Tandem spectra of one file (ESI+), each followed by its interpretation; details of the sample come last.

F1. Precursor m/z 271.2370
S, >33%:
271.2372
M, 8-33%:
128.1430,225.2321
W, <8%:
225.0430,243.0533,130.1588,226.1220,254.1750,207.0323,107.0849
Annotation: Ion C15H31N2O2+, likely [M+H]+ of C15H30N2O2; structure open. (p = 0.84). Observed at 3.3 min.
Peak assignments: 128.1430: C8H18N+ | 130.1588: C8H20N+ | 225.2321: C14H29N2+ (loss of CH2O2) | 271.2372: C15H31N2O2+ precursor

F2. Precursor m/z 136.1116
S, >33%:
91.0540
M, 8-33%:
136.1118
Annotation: Composition C9H14N+; not identified further. This scan alone may not settle the call. (p = 0.98). Observed at 3.5 min.
Peak assignments: 91.0540: C7H7+ (loss of C2H7N) | 136.1118: C9H14N+ precursor

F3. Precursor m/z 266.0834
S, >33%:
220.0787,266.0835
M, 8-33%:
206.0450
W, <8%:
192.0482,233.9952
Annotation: Ion C13H16NO3S+, likely [M+H]+ of C13H15NO3S; structure open. (p = 0.82). Observed at 3.8 min.
Possible structures for C13H15NO3S [M+H]+ (probability): 3-Methyl-2-(3-oxo-1,2-benzothiazol-2(3H)-yl)pentanoic acid, CCC(C)C(C(=O)O)n1sc2ccccc2c1=O, p=0.46 | none of these, p=0.54
Peak assignments: 220.0787: C12H14NOS+ (loss of CH2O2) | 266.0835: C13H16NO3S+ precursor

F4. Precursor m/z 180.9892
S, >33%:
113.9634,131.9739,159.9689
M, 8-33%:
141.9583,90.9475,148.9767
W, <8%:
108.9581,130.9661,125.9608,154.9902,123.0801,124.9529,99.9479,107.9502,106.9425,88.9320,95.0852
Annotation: Likely inorganic or metal-containing ion. (p = 0.80). Observed at 4.1 min.

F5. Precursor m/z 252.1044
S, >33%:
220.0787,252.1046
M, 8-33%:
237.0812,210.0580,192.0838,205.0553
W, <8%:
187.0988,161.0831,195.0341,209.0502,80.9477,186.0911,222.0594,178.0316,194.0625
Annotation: Ion C13H18NO2S+, likely [M+H]+ of C13H17NO2S; structure open. (p = 0.71). Observed at 4.7 min.
Peak assignments: 186.0911: C12H12NO+ (loss of CH6OS) | 192.0838: C11H14NS+ (loss of C2H4O2) | 210.0580: C10H12NO2S+ (loss of C3H6) | 220.0787: C12H14NOS+ (loss of CH4O) | 237.0812: C12H15NO2S+• | 252.1046: C13H18NO2S+ precursor

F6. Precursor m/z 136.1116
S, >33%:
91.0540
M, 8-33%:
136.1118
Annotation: Best ion formula, uncertain: C9H14N+. This ion alone may not settle the call. (p = 0.85). Observed at 5.9 min.
Peak assignments: 91.0540: C7H7+ (loss of C2H7N) | 136.1118: C9H14N+ precursor

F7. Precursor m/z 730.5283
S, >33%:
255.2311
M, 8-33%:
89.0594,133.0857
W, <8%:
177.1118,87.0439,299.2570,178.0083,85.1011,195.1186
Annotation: [M+NH4]+ of C36H72O13; probably CCCCCCCCCCCCCC(=O)OCCOCCOCCOCCOCCOCCOCCOCCOCCOCCOCCO or a near isomer. Likely class: Fatty Acyls. (p = 0.73). Observed at 6.0 min.
Possible structures for C36H72O13 [M+NH4]+ (probability): CCCCCCCCCCCCCC(=O)OCCOCCOCCOCCOCCOCCOCCOCCOCCOCCOCCO, p=0.73 | none of these, p=0.27
Peak assignments: 89.0594: C4H9O2+ | 133.0857: C6H13O3+ | 255.2311: C16H31O2+

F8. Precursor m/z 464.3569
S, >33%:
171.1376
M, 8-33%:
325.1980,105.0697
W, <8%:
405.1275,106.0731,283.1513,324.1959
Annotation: Best ion formula, uncertain: C24H50NO7+. (p = 0.74). Observed at 6.4 min.
Peak assignments: 105.0697: C8H9+ | 171.1376: C10H19O2+

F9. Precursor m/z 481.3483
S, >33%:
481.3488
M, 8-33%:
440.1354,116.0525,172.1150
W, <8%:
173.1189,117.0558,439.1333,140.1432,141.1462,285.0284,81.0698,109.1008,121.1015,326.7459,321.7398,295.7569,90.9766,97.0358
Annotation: Best ion formula, uncertain: C26H50NaO6+. This ion alone may not settle the call. Observed at 6.8 min.

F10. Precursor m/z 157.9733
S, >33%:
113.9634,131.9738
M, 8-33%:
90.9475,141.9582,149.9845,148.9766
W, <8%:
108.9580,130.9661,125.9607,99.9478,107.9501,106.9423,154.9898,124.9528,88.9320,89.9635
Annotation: Likely inorganic or metal-containing ion. (p = 0.80). Observed at 9.9 min.

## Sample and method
Sample origin: Homo sapiens
Acquired on: Q Exactive
Study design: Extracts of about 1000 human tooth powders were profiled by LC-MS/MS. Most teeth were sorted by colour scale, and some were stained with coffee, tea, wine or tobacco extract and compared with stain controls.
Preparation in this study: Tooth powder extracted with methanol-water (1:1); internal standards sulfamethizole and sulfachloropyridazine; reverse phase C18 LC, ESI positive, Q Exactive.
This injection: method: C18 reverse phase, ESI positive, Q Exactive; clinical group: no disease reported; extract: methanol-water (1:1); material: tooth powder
Project: phase2 1000 teeth
MassIVE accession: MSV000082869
